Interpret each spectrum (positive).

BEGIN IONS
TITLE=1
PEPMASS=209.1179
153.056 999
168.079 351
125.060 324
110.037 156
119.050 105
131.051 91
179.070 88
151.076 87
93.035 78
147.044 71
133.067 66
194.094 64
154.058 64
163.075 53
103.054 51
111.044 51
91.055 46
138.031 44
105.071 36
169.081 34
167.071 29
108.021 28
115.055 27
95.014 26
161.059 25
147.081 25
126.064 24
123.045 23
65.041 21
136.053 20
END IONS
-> Ion formula C12H17O3+; adduct and structure open. Likely class: Phenol ethers. Confidence 1.00. Observed at 350 s.
Fragment ions: 168.079: C9H12O3+•; 153.056: C8H9O3+ (C4H8 lost); 151.076: C9H11O2+ (C3H6O lost); 147.044: C9H7O2+ (C3H10O lost); 131.051: C9H7O+ (C3H10O2 lost); 125.060: C7H9O2+ (C5H8O lost); 119.050: C8H7O+ (C4H10O2 lost); 111.044: C6H7O2+ (C6H10O lost); 110.037: C6H6O2+•; 103.054: C8H7+; 91.055: C7H7+

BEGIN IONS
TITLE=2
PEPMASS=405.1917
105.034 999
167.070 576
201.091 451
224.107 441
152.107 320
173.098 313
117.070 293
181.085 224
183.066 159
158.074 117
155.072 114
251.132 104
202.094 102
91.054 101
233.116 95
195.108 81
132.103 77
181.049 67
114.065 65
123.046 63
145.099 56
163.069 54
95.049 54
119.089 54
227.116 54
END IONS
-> Likely Fragransin B2, COc1cc(C2OC(c3cc(OC)c(O)c(OC)c3)C(C)C2C)cc(OC)c1O or a close isomer (C22H28O7, [M+H]+). Likely class: Furanoid lignans. Confidence 0.76. Observed at 340 s.
Fragment ions: 201.091: C13H13O2+; 183.066: C9H11O4+; 167.070: C9H11O3+; 158.074: C11H10O+•; 117.070: C9H9+; 105.034: C7H5O+; 95.049: C6H7O+; 91.054: C7H7+
Candidates for C22H28O7 [M+H]+, with the chance of each: Fragransin B2, COc1cc(C2OC(c3cc(OC)c(O)c(OC)c3)C(C)C2C)cc(OC)c1O, p=0.47; none of these, p=0.53

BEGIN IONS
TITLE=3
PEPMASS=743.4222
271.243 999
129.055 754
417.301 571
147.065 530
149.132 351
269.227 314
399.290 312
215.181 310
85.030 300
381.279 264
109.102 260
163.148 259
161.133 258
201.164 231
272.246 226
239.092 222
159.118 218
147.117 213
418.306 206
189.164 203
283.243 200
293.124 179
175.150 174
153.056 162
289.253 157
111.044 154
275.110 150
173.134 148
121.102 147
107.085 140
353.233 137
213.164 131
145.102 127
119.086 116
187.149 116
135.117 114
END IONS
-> Ion C38H63O14+, likely [M+H]+ of C38H62O14; structure open. Likely class: Prenol lipids. Confidence 0.77. Observed at 341 s.
Fragment ions: 417.301: C26H41O4+; 399.290: C26H39O3+; 353.233: C20H33O5+; 293.124: C12H21O8+; 289.253: C20H33O+; 283.243: C21H31+; 271.243: C20H31+; 269.227: C20H29+; 239.092: C12H15O5+; 215.181: C16H23+; 213.164: C16H21+; 201.164: C15H21+; 189.164: C14H21+; 187.149: C14H19+; 175.150: C13H19+; 163.148: C12H19+; 161.133: C12H17+; 159.118: C12H15+; 153.056: C8H9O3+; 147.117: C11H15+; 147.065: C6H11O4+; 145.102: C11H13+; 135.117: C10H15+; 129.055: C6H9O3+; 121.102: C9H13+; 119.086: C9H11+; 111.044: C6H7O2+; 109.102: C8H13+; 107.085: C8H11+

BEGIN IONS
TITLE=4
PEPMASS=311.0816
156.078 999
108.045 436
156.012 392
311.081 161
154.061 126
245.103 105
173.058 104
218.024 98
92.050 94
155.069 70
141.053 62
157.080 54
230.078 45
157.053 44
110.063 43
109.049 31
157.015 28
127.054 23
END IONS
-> Likely Sulfadimethoxine, COc1cc(NS(=O)(=O)c2ccc(N)cc2)nc(OC)n1 (C12H14N4O4S, [M+H]+). Likely class: Benzene and substituted derivatives. Confidence 0.79. Observed at 264 s.
Fragment ions: 311.081: C12H15N4O4S+ precursor; 218.024: C6H8N3O4S+ (*S(=O)(=O)Nc1cc(OC)nc(OC)n1); 173.058: C9H7N3O+•; 156.078: C6H10N3O2+ (*Nc1cc(OC)nc(OC)n1); 156.012: C6H6NO2S+ (*S(=O)(=O)c1ccc(N)cc1); 154.061: C6H8N3O2+ (*Nc1cc(OC)nc(OC)n1); 108.045: C6H6NO+; 92.050: C6H6N+ (*c1ccc(N)cc1)
Candidates for C12H14N4O4S [M+H]+, with the chance of each: Sulfadimethoxine, COc1cc(NS(=O)(=O)c2ccc(N)cc2)nc(OC)n1, p=0.79; sulphamoprine, COc1cc(OC)nc(NS(=O)(=O)c2ccc(N)cc2)n1, p=0.09; Sulfadoxine, COc1ncnc(NS(=O)(=O)c2ccc(N)cc2)c1OC, p=0.05; none of these, p=0.07

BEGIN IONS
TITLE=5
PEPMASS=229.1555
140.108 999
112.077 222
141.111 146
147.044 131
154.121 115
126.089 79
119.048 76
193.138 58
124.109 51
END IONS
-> Ion formula probably C11H21N2O3+. May be an in-source fragment. Confidence 0.59. Observed at 290 s.
Fragment ions: 140.108: C8H14NO+ (C3H7NO2 lost)

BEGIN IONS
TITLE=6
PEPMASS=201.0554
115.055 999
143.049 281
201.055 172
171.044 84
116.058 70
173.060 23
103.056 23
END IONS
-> Ion formula probably C12H9O3+. May be an in-source fragment. Confidence 0.61. Observed at 365 s.
Fragment ions: 201.055: C12H9O3+ precursor; 171.044: C11H7O2+ (CH2O lost); 115.055: C9H7+ (C3H2O3 lost)

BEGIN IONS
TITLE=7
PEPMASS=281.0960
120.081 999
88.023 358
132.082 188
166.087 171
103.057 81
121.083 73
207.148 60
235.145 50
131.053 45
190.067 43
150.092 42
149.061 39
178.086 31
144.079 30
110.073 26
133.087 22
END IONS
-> Likely 3-phenyl-2-(1,3-thiazolidine-4-carbonylamino)propanoic acid, O=C(O)C(Cc1ccccc1)NC(=O)C1CSCN1 or a close isomer (C13H16N2O3S, [M+H]+). Likely class: Carboxylic acids and derivatives. Confidence 0.72. Observed at 191 s.
Fragment ions: 166.087: C9H12NO2+; 150.092: C9H12NO+; 131.053: C6H11OS+; 120.081: C8H10N+
Candidates for C13H16N2O3S [M+H]+, with the chance of each: 3-phenyl-2-(1,3-thiazolidine-4-carbonylamino)propanoic acid, O=C(O)C(Cc1ccccc1)NC(=O)C1CSCN1, p=0.72; none of these, p=0.28

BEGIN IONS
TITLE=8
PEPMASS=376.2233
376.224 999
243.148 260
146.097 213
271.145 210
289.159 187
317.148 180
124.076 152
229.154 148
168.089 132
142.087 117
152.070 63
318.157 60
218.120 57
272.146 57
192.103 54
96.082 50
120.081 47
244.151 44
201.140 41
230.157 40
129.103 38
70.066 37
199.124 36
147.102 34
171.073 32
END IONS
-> Low-mass fragments fit 168.089 C6H10N5O+, 146.097 C10H12N+, 142.087 C7H12NO2+, 124.076 C7H10NO+, 120.081 C8H10N+, 96.082 C6H10N+, 70.066 C4H8N+. Observed at 191 s.

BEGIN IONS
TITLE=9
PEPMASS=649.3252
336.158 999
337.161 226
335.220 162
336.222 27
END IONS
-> Ion formula probably C38H46N2NaO6+. Confidence 0.83. Observed at 390 s.
Fragment ions: 336.158: C19H23NNaO3+

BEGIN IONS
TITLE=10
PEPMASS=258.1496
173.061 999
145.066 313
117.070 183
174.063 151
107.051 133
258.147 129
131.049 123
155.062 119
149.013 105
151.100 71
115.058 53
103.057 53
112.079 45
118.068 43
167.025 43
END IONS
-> Ion formula probably C16H20NO2+. A better scan would help confirm this. Confidence 0.86. Observed at 316 s.
Fragment ions: 258.147: C16H20NO2+ precursor; 173.061: C11H9O2+ (C5H11N lost); 145.066: C10H9O+; 131.049: C9H7O+; 117.070: C9H9+

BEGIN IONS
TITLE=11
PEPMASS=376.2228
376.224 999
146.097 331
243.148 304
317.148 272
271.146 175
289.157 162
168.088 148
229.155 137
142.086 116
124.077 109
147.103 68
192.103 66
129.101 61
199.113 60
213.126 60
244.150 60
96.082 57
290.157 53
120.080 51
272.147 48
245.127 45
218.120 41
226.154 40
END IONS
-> Low-mass fragments fit 168.088 C6H10N5O+, 146.097 C10H12N+, 124.077 C7H10NO+. Observed at 189 s.

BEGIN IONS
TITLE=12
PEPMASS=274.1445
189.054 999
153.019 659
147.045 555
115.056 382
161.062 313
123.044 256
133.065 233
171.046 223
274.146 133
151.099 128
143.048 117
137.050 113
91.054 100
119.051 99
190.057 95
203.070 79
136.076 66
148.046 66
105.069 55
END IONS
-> Low-mass fragments fit 136.076 C8H10NO+, 123.044 C7H7O2+, 91.054 C7H7+. Observed at 291 s.

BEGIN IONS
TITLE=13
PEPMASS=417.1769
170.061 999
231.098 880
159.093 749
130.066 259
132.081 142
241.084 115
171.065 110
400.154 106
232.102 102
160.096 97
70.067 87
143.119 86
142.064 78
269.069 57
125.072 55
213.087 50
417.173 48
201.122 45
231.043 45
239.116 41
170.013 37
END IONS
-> Likely NC(Cc1c[nH]c2ccccc12)C(=O)N1CCCC1C(=O)NC(CC(=O)O)C(=O)O or a close isomer (C20H24N4O6, [M+H]+). Likely class: Carboxylic acids and derivatives. Confidence 0.73. Observed at 189 s.
Fragment ions: 269.069: C13H9N4O3+; 241.084: C10H13N2O5+; 231.098: C9H15N2O5+; 170.061: C11H8NO+; 159.093: C10H11N2+; 143.119: C7H15N2O+; 132.081: C9H10N+; 130.066: C9H8N+; 125.072: C6H9N2O+
Candidates for C20H24N4O6 [M+H]+, with the chance of each: NC(Cc1c[nH]c2ccccc12)C(=O)N1CCCC1C(=O)NC(CC(=O)O)C(=O)O, p=0.73; none of these, p=0.27

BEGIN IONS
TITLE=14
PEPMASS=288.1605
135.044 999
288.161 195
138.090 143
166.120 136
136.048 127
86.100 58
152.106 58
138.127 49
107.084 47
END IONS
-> Ion formula probably C17H22NO3+. A better scan would help confirm this. Confidence 0.78. Observed at 354 s.
Fragment ions: 288.161: C17H22NO3+ precursor; 135.044: C8H7O2+

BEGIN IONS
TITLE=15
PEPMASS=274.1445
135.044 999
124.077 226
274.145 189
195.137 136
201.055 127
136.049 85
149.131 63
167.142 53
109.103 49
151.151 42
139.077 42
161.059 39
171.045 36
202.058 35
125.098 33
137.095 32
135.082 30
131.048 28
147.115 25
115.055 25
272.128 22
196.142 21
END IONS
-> Likely Piperlonguminine, CC(C)CNC(=O)C=CC=Cc1ccc2c(c1)OCO2 or a close isomer (C16H19NO3, [M+H]+). Likely class: Benzodioxoles. A better scan would help confirm this. Confidence 0.80. Observed at 333 s.
Fragment ions: 274.145: C16H20NO3+ precursor; 201.055: C12H9O3+ (C4H11N lost); 139.077: C8H11O2+; 135.044: C8H7O2+; 124.077: C7H10NO+
Candidates for C16H19NO3 [M+H]+, with the chance of each: Piperlonguminine, CC(C)CNC(=O)C=CC=Cc1ccc2c(c1)OCO2, p=0.47; 5-(1,3-benzodioxol-5-yl)-N-butan-2-ylpenta-2,4-dienamide, CCC(C)NC(=O)C=CC=Cc1ccc2c(c1)OCO2, p=0.04; none of these, p=0.49

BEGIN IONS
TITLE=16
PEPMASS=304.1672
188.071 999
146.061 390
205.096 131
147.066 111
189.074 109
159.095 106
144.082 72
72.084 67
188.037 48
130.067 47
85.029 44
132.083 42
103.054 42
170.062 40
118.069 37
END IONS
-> Tentatively tryptophylvaline, CC(C)C(NC(=O)C(N)Cc1c[nH]c2ccccc12)C(=O)O or a related isomer (C16H21N3O3, [M+H]+). Likely class: Carboxylic acids and derivatives. A better scan would help confirm this. Confidence 0.65. Observed at 178 s.
Fragment ions: 188.071: C11H10NO2+; 146.061: C9H8NO+; 144.082: C10H10N+; 103.054: C8H7+; 85.029: C4H5O2+
Candidates for C16H21N3O3 [M+H]+, with the chance of each: tryptophylvaline, CC(C)C(NC(=O)C(N)Cc1c[nH]c2ccccc12)C(=O)O, p=0.65; none of these, p=0.35

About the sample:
Source given for the study: food metagenome
MS platform: maXis
Sample: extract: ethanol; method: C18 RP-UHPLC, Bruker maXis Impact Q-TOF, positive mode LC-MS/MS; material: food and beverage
Dataset: Global Foodomics dataset 3500
